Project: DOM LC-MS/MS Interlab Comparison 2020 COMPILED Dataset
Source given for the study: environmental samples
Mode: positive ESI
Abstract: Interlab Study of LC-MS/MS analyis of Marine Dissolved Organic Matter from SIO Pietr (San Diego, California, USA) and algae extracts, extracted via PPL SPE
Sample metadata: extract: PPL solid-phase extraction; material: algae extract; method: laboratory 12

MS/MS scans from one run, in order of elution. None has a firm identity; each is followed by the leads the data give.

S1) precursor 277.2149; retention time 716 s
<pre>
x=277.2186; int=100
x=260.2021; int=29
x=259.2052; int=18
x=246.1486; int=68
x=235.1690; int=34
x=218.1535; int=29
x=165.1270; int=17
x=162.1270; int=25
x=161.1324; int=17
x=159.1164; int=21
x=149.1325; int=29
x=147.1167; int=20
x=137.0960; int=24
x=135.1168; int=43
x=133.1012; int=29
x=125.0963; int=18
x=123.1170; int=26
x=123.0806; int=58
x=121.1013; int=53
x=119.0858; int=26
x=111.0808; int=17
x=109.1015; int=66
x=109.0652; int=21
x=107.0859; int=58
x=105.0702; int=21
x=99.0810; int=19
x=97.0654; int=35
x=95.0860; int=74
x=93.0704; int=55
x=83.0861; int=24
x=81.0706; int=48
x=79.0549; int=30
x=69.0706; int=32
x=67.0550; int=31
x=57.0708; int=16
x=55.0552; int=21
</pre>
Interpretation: Best ion formula, uncertain: C18H29O2+. Confidence 0.80.
Peak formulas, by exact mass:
- 55.0552 C4H7+
- 57.0708 C4H9+
- 67.0550 C5H7+
- 69.0706 C5H9+
- 79.0549 C6H7+ (loss of C12H22O2)
- 81.0706 C6H9+ (loss of C12H20O2)
- 83.0861 C6H11+ (loss of C12H18O2)
- 93.0704 C7H9+ (loss of C11H20O2)
- 95.0860 C7H11+ (loss of C11H18O2)
- 97.0654 C6H9O+ (loss of C12H20O)
- 99.0810 C6H11O+ (loss of C12H18O)
- 105.0702 C8H9+ (loss of C10H20O2)
- 107.0859 C8H11+ (loss of C10H18O2)
- 109.0652 C7H9O+ (loss of C11H20O)
- 109.1015 C8H13+ (loss of C10H16O2)
- 111.0808 C7H11O+ (loss of C11H18O)
- 119.0858 C9H11+ (loss of C9H18O2)
- 277.2186 precursor

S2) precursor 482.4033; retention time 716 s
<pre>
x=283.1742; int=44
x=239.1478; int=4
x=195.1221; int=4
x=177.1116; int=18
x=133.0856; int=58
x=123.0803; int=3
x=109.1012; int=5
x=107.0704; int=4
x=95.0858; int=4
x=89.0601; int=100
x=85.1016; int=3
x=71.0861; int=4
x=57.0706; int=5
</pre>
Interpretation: Ion formula C25H56NO7+; adduct and structure open. This scan alone may not settle the call.

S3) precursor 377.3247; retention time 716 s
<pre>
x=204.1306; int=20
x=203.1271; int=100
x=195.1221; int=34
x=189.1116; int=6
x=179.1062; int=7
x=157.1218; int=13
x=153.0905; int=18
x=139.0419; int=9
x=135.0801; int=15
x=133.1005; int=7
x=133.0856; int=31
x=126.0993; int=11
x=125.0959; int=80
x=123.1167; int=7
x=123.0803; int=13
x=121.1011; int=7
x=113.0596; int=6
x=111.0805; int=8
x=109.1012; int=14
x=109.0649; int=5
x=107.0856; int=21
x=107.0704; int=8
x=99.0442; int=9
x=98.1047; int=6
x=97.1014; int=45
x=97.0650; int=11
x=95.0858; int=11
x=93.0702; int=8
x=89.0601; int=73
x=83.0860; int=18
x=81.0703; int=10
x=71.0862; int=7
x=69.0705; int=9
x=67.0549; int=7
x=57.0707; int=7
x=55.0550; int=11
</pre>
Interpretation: Best ion formula, uncertain: C21H45O5+. This scan alone may not settle the call.

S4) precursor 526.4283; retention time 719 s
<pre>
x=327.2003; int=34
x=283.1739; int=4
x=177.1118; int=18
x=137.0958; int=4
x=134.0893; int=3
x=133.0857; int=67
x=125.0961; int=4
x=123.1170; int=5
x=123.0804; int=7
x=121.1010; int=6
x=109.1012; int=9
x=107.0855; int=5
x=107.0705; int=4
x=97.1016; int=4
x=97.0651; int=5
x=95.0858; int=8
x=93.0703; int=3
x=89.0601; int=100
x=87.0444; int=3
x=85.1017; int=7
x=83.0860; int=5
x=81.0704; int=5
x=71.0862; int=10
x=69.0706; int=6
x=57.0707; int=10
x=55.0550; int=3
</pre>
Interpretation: Likely formula C27H56O8 ([M+NH4]+, ion C27H60NO8+).

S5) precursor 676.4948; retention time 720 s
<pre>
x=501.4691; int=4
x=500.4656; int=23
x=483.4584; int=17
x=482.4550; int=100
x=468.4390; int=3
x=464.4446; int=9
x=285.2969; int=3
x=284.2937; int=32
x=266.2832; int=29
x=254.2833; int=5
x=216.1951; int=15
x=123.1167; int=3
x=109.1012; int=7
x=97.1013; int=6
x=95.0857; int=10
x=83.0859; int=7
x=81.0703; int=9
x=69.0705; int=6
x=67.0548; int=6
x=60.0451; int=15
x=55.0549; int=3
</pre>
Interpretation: Neutral losses: C6H8O6 to 500.4656. Small ions: 97.1013 C7H13+, 95.0857 C7H11+, 83.0859 C6H11+, 81.0703 C6H9+, 69.0705 C5H9+, 67.0548 C5H7+, 60.0451 C2H6NO+.

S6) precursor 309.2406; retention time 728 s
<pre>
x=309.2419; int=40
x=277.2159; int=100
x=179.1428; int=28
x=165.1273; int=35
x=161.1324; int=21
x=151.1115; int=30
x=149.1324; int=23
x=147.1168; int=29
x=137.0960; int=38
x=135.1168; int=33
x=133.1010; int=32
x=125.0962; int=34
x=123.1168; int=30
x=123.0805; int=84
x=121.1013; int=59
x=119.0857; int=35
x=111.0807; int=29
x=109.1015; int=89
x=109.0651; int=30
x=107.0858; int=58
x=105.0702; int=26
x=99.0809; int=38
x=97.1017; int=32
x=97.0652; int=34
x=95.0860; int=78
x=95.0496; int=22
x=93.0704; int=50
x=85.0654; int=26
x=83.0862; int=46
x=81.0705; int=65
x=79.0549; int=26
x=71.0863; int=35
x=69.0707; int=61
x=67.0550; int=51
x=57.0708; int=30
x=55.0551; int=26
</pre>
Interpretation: Likely formula C19H32O3 ([M+H]+, ion C19H33O3+). Confidence 0.75.
Peak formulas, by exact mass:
- 55.0551 C4H7+
- 57.0708 C4H9+
- 67.0550 C5H7+
- 69.0707 C5H9+
- 71.0863 C5H11+
- 79.0549 C6H7+
- 81.0705 C6H9+
- 83.0862 C6H11+
- 85.0654 C5H9O+
- 93.0704 C7H9+
- 95.0496 C6H7O+
- 95.0860 C7H11+
- 97.0652 C6H9O+
- 97.1017 C7H13+
- 99.0809 C6H11O+
- 105.0702 C8H9+
- 107.0858 C8H11+
- 109.0651 C7H9O+
- 109.1015 C8H13+
- 111.0807 C7H11O+ (loss of C12H22O2)
- 119.0857 C9H11+ (loss of C10H22O3)
- 309.2419 precursor

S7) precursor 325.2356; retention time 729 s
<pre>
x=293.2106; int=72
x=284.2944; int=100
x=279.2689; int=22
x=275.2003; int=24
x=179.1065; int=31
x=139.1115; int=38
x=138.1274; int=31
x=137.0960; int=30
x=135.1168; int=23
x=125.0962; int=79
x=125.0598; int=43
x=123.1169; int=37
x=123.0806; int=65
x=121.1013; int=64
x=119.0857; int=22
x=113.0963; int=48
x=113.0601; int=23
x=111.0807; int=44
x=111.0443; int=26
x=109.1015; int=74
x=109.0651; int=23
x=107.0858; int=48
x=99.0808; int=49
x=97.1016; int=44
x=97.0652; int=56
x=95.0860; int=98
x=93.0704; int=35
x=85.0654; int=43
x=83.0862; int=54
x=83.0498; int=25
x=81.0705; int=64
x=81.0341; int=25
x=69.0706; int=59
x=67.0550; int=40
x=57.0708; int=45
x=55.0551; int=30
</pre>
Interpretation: Best ion formula, uncertain: C19H33O4+. Confidence 0.63.
Peak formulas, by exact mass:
- 55.0551 C4H7+
- 57.0708 C4H9+
- 67.0550 C5H7+
- 69.0706 C5H9+
- 81.0341 C5H5O+
- 81.0705 C6H9+
- 83.0498 C5H7O+
- 83.0862 C6H11+
- 85.0654 C5H9O+
- 93.0704 C7H9+
- 95.0860 C7H11+
- 97.0652 C6H9O+
- 97.1016 C7H13+
- 99.0808 C6H11O+
- 107.0858 C8H11+
- 109.0651 C7H9O+
- 109.1015 C8H13+
- 111.0443 C6H7O2+
- 111.0807 C7H11O+
- 113.0601 C6H9O2+
- 113.0963 C7H13O+
- 119.0857 C9H11+
- 125.0598 C7H9O2+

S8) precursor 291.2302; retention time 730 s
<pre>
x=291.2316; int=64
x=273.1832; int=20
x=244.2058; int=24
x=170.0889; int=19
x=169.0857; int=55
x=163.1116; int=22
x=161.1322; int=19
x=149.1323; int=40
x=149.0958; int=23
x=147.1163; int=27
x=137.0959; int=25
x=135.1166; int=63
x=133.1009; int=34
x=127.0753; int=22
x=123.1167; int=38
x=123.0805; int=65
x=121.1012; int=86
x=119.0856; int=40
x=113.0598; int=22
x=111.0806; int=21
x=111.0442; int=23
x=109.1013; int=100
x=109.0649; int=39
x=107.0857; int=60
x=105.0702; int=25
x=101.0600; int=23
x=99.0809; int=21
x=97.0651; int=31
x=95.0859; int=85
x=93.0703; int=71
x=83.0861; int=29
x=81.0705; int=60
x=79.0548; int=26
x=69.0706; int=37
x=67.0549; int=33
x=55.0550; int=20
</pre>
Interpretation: Small ions: 109.1013 C8H13+, 107.0857 C8H11+, 105.0702 C8H9+, 99.0809 C6H11O+, 97.0651 C6H9O+, 95.0859 C7H11+, 83.0861 C6H11+, 81.0705 C6H9+, 79.0548 C6H7+, 69.0706 C5H9+, 67.0549 C5H7+, 55.0550 C4H7+.

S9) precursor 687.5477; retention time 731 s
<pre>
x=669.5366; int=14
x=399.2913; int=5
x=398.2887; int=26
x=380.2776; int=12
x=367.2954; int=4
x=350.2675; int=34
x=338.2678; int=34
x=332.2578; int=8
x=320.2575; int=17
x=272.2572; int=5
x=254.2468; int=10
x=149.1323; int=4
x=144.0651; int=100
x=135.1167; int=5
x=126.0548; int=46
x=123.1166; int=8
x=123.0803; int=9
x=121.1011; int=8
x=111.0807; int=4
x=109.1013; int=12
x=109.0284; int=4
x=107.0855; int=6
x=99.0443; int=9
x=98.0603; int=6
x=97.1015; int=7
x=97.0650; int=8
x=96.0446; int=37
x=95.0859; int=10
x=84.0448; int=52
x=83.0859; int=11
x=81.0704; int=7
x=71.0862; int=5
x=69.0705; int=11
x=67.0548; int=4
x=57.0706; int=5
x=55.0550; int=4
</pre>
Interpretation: Likely formula C38H74N2O8 ([M+H]+, ion C38H75N2O8+).

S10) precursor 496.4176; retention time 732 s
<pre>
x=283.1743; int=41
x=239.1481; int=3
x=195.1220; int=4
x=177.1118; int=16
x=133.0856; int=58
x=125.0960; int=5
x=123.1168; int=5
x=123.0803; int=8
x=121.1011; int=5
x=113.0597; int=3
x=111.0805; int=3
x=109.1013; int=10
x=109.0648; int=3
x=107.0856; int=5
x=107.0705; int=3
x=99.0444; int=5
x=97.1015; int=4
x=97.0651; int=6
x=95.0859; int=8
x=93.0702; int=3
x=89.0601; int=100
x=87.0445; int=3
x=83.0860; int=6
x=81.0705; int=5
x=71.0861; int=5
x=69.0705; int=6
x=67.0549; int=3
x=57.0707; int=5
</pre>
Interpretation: Likely formula C26H54O7 ([M+NH4]+, ion C26H58NO7+).

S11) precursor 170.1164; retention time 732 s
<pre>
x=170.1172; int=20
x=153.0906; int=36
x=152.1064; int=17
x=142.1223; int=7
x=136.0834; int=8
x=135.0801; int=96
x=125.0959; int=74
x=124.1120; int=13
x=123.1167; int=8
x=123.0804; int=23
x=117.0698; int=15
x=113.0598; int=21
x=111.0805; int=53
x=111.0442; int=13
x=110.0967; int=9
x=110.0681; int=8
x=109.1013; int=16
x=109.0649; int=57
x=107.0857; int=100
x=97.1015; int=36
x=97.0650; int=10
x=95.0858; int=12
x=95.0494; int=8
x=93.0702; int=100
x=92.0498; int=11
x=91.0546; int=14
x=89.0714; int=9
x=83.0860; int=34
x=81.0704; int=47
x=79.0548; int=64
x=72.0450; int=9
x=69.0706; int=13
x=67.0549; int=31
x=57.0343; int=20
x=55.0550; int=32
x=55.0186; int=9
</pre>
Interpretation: Neutral losses: NH3 to 153.0906, H2O to 152.1064, H2O + NH3 to 135.0801, C3H9NO2 to 79.0548. Small ions: 110.0967 C7H12N+, 109.1013 C8H13+, 107.0857 C8H11+, 97.1015 C7H13+, 95.0858 C7H11+, 95.0494 C6H7O+, 93.0702 C7H9+, 83.0860 C6H11+, 81.0704 C6H9+, 79.0548 C6H7+, 72.0450 C3H6NO+, 69.0706 C5H9+, 67.0549 C5H7+, 57.0343 C3H5O+, 55.0550 C4H7+, 55.0186 C3H3O+.

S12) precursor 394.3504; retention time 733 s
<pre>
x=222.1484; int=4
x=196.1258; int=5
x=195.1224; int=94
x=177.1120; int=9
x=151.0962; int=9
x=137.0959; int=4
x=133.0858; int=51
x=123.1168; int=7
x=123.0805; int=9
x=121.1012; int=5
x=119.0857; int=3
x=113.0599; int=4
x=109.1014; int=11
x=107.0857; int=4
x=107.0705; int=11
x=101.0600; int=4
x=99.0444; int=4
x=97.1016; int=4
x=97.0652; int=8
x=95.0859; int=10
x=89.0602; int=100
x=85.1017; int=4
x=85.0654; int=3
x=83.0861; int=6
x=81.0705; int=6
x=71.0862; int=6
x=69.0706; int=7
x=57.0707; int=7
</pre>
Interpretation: Small ions: 109.1014 C8H13+, 107.0705 C4H11O3+, 97.0652 C6H9O+, 95.0859 C7H11+, 89.0602 C4H9O2+, 83.0861 C6H11+, 81.0705 C6H9+, 71.0862 C5H11+, 69.0706 C5H9+, 57.0707 C4H9+. Possible markers: 89.0602 (polyethylene glycol unit).

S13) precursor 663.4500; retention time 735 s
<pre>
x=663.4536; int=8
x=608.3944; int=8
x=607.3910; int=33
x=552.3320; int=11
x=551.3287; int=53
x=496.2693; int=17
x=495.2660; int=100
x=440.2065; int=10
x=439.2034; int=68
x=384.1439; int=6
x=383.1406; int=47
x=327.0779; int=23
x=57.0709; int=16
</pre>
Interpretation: Formula candidates: C37H64N2O6P+ (75% of fragment height). Neutral losses: C4H8 to 607.3910. Small ions: 57.0709 C4H9+.

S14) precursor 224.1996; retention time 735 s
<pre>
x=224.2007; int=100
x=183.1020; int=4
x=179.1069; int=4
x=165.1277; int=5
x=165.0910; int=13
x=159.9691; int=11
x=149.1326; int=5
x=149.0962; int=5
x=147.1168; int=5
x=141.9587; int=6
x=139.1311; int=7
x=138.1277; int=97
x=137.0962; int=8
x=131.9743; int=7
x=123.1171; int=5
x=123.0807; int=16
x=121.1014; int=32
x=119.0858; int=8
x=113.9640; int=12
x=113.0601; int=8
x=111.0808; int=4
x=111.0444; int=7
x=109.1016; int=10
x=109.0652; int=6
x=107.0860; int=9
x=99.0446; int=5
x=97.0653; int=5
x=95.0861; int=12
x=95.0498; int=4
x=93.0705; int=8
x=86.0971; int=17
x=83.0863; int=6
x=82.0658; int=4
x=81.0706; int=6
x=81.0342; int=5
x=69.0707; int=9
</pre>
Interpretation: Small ions: 109.1016 C8H13+, 109.0652 C7H9O+, 107.0860 C8H11+, 97.0653 C6H9O+, 95.0861 C7H11+, 93.0705 C7H9+, 86.0971 C5H12N+. Possible markers: 86.0971 (leucine or isoleucine immonium).

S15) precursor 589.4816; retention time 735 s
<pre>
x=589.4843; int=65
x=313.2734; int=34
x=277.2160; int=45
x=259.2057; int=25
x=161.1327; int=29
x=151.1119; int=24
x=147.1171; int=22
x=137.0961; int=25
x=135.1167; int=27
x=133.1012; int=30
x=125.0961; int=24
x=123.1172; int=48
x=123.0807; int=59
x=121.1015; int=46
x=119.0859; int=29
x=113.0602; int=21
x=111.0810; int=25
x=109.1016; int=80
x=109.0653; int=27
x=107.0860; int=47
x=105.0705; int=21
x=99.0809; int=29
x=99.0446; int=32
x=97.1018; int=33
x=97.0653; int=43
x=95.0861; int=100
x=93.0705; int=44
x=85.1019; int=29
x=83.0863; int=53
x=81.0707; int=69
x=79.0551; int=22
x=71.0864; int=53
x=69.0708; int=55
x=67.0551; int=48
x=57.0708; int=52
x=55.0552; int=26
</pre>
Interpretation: Formula candidates: C37H65O5+ (83% of fragment height). If right, neutral C37H64O5, [M+H]+. If C37H65O5+: main product ions: 161.1327 C12H17+, 151.1119 C10H15O+, 147.1171 C11H15+, 119.0859 C9H11+, 113.0602 C6H9O2+, 111.0810 C7H11O+, 109.1016 C8H13+, 109.0653 C7H9O+, 107.0860 C8H11+, 105.0705 C8H9+, 99.0809 C6H11O+, 99.0446 C5H7O2+, 97.1018 C7H13+, 97.0653 C6H9O+, 95.0861 C7H11+, 93.0705 C7H9+, 85.1019 C6H13+, 83.0863 C6H11+, 81.0707 C6H9+, 79.0551 C6H7+, 71.0864 C5H11+, 69.0708 C5H9+, 67.0551 C5H7+, 57.0708 C4H9+, 55.0552 C4H7+.

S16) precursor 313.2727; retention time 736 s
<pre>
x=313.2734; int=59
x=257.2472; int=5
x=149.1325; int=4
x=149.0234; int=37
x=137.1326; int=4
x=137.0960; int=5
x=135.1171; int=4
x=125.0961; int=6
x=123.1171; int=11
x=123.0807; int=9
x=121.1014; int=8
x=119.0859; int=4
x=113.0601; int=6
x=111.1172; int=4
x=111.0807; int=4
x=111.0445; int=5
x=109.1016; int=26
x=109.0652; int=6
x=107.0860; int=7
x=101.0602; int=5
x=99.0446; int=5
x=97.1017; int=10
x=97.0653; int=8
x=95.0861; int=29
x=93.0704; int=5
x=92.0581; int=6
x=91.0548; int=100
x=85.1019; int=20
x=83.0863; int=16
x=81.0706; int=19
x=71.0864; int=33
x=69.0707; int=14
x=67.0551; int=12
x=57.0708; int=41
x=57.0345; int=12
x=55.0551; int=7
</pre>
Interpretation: Small ions: 113.0601 C6H9O2+, 111.0445 C6H7O2+, 109.1016 C8H13+, 109.0652 C7H9O+, 107.0860 C8H11+, 99.0446 C5H7O2+, 97.1017 C7H13+, 97.0653 C6H9O+, 95.0861 C7H11+, 91.0548 C7H7+, 85.1019 C6H13+, 83.0863 C6H11+, 81.0706 C6H9+, 71.0864 C5H11+, 69.0707 C5H9+, 67.0551 C5H7+, 57.0708 C4H9+, 57.0345 C3H5O+, 55.0551 C4H7+. Possible markers: 91.0548 (benzyl or tropylium).
